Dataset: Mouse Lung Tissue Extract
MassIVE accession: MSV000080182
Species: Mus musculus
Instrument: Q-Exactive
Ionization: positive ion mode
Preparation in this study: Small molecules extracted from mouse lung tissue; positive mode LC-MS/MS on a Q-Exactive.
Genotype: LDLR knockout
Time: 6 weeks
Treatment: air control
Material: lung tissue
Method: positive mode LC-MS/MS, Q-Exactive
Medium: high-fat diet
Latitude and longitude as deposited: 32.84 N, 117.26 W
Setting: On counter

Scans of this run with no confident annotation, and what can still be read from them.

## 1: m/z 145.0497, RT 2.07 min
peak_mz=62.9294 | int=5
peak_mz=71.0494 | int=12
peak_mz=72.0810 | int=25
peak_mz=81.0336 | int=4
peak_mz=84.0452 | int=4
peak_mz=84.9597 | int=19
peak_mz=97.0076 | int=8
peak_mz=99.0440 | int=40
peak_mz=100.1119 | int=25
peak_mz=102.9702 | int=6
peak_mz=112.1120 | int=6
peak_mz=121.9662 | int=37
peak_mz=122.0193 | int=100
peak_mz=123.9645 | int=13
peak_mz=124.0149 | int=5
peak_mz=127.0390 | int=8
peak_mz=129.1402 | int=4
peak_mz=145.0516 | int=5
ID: Composition C6H9O4+; not identified further. Some main peaks are unassigned, so the spectrum may be mixed.

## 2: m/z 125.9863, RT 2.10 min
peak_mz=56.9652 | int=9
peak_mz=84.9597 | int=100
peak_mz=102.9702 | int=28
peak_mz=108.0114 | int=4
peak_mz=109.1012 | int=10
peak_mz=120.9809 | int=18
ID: Likely calcium adduct ion: CaC3H4NO2+.

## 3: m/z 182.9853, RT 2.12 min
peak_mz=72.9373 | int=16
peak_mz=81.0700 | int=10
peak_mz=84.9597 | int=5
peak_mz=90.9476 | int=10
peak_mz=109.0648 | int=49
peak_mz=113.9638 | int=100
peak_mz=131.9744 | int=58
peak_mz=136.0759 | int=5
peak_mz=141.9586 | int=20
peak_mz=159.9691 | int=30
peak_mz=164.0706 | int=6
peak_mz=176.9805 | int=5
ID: Reads as inorganic or metal-containing ion.

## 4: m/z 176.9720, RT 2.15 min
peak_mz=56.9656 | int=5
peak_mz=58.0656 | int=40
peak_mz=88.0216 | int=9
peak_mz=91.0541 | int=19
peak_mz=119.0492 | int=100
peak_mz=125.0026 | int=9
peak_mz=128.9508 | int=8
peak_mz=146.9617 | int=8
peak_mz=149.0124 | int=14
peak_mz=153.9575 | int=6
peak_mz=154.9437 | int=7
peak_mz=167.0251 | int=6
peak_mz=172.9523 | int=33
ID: No confident match or formula.

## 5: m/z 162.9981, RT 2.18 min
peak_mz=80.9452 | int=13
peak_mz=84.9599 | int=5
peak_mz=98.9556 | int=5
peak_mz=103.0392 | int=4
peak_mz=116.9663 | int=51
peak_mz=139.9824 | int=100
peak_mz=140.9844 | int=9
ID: Reads as inorganic or metal-containing ion.

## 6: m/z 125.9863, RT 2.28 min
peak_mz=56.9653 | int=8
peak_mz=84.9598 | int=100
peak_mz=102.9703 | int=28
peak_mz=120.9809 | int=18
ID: Likely calcium adduct ion: CaC3H4NO2+.

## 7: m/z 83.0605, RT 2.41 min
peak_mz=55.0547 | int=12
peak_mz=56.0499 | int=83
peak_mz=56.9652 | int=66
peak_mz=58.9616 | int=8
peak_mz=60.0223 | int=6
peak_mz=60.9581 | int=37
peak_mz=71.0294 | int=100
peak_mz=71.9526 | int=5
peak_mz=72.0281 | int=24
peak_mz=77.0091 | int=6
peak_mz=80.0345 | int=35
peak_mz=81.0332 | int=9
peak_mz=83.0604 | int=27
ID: Tentative composition C4H7N2+. This spectrum alone may not be enough to confirm it. Some main peaks are unassigned, so the spectrum may be mixed.

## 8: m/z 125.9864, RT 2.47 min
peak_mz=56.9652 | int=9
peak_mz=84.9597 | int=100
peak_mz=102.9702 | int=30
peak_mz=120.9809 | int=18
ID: Likely calcium adduct ion: CaC3H4NO2+.

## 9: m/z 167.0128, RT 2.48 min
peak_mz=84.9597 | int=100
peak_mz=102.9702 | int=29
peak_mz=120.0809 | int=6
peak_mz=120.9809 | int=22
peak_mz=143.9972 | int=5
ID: Reads as inorganic or metal-containing ion.

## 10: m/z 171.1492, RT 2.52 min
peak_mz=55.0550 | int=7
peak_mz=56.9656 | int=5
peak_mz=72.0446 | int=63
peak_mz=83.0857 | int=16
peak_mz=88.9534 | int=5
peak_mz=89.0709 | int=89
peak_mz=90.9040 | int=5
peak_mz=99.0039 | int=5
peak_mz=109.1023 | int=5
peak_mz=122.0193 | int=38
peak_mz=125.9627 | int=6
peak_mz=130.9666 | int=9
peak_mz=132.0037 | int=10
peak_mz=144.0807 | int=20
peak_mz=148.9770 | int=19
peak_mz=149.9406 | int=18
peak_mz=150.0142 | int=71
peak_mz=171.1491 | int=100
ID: Tentatively 3-Cyclohexyl-1,1-dimethylurea, CN(C)C(=O)NC1CCCCC1 (C9H18N2O, [M+H]+).

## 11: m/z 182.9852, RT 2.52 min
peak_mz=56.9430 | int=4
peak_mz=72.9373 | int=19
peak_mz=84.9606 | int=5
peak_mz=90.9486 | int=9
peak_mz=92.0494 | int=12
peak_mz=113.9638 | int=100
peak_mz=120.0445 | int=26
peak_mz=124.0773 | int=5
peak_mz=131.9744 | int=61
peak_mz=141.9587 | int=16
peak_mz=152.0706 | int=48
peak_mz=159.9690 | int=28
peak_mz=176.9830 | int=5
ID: Reads as inorganic or metal-containing ion.

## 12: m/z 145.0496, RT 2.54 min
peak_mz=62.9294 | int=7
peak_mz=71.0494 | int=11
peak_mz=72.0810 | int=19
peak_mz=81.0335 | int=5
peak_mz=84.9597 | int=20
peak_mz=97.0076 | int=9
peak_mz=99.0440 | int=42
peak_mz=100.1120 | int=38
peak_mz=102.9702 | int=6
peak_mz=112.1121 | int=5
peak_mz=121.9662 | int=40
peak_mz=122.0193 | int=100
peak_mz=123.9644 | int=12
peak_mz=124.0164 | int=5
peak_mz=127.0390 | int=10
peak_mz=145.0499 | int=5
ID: Composition C6H9O4+; not identified further. Some main peaks are unassigned, so the spectrum may be mixed.

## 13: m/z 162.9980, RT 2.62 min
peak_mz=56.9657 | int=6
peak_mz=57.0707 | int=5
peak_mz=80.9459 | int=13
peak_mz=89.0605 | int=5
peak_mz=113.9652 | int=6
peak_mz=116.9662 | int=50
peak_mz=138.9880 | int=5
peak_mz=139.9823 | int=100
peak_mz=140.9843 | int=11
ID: Reads as inorganic or metal-containing ion.

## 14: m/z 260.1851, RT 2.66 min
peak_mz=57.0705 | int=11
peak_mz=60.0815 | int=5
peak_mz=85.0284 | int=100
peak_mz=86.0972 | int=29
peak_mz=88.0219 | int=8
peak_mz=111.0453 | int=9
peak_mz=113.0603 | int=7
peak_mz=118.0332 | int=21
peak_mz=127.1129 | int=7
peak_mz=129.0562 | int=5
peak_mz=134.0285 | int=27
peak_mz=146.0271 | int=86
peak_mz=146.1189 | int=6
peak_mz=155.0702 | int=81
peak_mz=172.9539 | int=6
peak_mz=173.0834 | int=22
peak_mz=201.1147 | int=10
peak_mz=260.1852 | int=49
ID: Tentative composition C13H26NO4+. Some main peaks are unassigned, so the spectrum may be mixed.

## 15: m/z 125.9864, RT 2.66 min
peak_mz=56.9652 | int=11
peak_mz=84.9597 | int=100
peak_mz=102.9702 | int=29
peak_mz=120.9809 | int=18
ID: Likely calcium adduct ion: CaC3H4NO2+.

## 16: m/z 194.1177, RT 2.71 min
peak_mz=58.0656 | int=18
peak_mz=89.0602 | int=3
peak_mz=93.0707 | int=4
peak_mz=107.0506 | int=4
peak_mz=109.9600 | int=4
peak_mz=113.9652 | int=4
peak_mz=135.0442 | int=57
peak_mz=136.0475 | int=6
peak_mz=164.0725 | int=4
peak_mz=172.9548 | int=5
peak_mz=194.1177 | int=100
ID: Tentative composition C11H16NO2+.
Peak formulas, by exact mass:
- m/z 58.0656 C3H8N+
- m/z 93.0707 C7H9+
- m/z 135.0442 C8H7O2+ loss of C3H9N
- m/z 194.1177 precursor
Ranked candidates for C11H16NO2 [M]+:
- (3-carboxyphenyl)methyl-trimethylazanium, C[N+](C)(C)Cc1cccc(C(=O)O)c1, p=27%
- (4-carboxyphenyl)methyl-trimethylazanium, C[N+](C)(C)Cc1ccc(C(=O)O)cc1, p=5%
- not listed, p=68%

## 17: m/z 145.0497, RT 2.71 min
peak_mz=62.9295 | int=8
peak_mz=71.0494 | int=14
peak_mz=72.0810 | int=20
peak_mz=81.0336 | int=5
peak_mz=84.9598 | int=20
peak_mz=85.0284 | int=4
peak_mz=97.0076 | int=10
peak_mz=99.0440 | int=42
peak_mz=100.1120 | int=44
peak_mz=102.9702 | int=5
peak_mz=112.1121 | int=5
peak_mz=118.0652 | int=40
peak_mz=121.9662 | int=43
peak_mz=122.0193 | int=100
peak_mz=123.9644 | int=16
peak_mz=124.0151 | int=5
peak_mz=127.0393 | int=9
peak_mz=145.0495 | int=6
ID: Composition C6H9O4+; not identified further. Some main peaks are unassigned, so the spectrum may be mixed.

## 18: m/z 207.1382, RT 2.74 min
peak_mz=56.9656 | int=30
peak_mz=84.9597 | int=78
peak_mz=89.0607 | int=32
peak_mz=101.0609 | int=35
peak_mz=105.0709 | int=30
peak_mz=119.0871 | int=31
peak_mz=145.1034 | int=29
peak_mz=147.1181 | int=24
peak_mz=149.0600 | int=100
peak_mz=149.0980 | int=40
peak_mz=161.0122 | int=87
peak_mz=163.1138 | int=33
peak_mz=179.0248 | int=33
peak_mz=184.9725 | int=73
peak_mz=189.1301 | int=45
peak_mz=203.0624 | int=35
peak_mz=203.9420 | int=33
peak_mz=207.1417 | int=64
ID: Precursor loses C2H4O2 to 147.1181. Low-mass fragments fit 147.1181 C11H15+, 105.0709 C8H9+, 101.0609 C5H9O2+, 89.0607 C4H9O2+.

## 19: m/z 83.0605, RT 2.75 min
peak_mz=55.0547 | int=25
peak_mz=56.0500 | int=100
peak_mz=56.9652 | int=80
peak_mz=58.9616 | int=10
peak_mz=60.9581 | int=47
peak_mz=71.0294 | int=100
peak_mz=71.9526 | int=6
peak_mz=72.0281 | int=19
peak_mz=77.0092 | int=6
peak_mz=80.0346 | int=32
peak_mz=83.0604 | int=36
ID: Tentative composition C4H7N2+. This spectrum alone may not be enough to confirm it. Some main peaks are unassigned, so the spectrum may be mixed.

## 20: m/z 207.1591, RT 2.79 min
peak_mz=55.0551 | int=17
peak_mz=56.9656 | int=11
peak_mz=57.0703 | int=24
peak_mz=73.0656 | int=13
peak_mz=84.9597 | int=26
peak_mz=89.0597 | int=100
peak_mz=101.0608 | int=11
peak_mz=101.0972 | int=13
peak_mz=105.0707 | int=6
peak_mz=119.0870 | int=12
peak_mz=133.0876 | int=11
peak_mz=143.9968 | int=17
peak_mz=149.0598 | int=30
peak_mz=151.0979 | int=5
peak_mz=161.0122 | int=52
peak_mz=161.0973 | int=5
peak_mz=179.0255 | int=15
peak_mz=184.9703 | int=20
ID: Likely Triethylene glycol monobutyl ether, CCCCOCCOCCOCCO (C10H22O4, [M+H]+).

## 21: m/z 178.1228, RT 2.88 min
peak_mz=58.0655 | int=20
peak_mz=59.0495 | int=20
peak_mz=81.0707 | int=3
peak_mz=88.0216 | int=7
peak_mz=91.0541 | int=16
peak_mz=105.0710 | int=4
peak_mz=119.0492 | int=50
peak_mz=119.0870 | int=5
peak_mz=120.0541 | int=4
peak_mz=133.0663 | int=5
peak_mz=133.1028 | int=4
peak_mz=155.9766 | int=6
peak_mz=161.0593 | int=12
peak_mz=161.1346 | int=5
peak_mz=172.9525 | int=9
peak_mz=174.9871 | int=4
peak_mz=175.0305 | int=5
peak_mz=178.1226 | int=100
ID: Likely trimethyl(phenacyl)azanium, C[N+](C)(C)CC(=O)c1ccccc1 (C11H16NO, [M]+). A better scan would help confirm this.
Peak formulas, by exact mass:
- m/z 58.0655 C3H8N+ dimethyliminium
- m/z 59.0495 C3H7O+
- m/z 81.0707 C6H9+ loss of C5H7NO
- m/z 91.0541 C7H7+ loss of C4H9NO
- m/z 105.0710 C8H9+ loss of C3H7NO
- m/z 119.0492 C8H7O+ (piece *CC(=O)c1ccccc1)
- m/z 178.1226 precursor
Ranked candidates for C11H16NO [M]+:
- trimethyl(phenacyl)azanium, C[N+](C)(C)CC(=O)c1ccccc1, p=72%
- not listed, p=28%

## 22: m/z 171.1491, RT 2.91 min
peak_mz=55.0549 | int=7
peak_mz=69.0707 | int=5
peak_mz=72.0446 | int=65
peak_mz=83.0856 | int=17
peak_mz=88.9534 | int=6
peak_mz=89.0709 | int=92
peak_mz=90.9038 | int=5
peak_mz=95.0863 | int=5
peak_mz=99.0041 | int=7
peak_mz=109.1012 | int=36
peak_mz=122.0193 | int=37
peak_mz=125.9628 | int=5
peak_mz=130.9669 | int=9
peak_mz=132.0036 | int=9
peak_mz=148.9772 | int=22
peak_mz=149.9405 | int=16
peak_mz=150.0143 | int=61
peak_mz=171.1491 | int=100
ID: Tentatively 3-Cyclohexyl-1,1-dimethylurea, CN(C)C(=O)NC1CCCCC1 (C9H18N2O, [M+H]+).
Peak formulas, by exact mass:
- m/z 55.0549 C4H7+
- m/z 69.0707 C5H9+
- m/z 72.0446 C3H6NO+ loss of C6H13N
- m/z 83.0856 C6H11+ loss of C3H8N2O
- m/z 89.0709 C3H9N2O+ loss of C6H10
- m/z 95.0863 C7H11+ loss of C2H8N2O
- m/z 109.1012 C8H13+ loss of CH6N2O
- m/z 171.1491 precursor
Ranked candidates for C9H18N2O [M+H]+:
- 3-Cyclohexyl-1,1-dimethylurea, CN(C)C(=O)NC1CCCCC1, p=61%
- not listed, p=39%

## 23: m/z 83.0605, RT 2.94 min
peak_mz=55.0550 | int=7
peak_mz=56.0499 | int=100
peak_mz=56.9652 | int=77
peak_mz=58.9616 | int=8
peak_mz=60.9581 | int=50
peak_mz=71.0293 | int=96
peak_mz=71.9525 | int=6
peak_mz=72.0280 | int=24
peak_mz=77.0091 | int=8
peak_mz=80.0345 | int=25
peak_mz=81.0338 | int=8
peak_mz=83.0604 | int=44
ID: Tentative composition C4H7N2+. This spectrum alone may not be enough to confirm it. Some main peaks are unassigned, so the spectrum may be mixed.

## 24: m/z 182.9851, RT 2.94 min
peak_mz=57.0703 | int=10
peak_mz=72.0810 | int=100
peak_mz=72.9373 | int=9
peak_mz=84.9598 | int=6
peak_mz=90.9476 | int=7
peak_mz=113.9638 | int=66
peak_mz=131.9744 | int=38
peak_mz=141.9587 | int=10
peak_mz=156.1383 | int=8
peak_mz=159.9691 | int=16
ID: Likely iron adduct ion: FeC5H7N2O2+.

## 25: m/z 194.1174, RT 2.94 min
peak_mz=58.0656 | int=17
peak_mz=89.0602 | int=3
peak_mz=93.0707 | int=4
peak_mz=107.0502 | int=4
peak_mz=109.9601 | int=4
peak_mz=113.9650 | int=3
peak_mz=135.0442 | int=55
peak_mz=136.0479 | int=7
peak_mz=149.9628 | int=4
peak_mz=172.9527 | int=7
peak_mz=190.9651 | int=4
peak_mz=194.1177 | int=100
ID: Ion C11H16NO2+, likely [M+H]+ of C11H15NO2; structure open.
Peak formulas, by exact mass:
- m/z 58.0656 C3H8N+
- m/z 93.0707 C7H9+
- m/z 107.0502 C7H7O+ loss of C4H9NO
- m/z 135.0442 C8H7O2+ loss of C3H9N
- m/z 194.1177 precursor
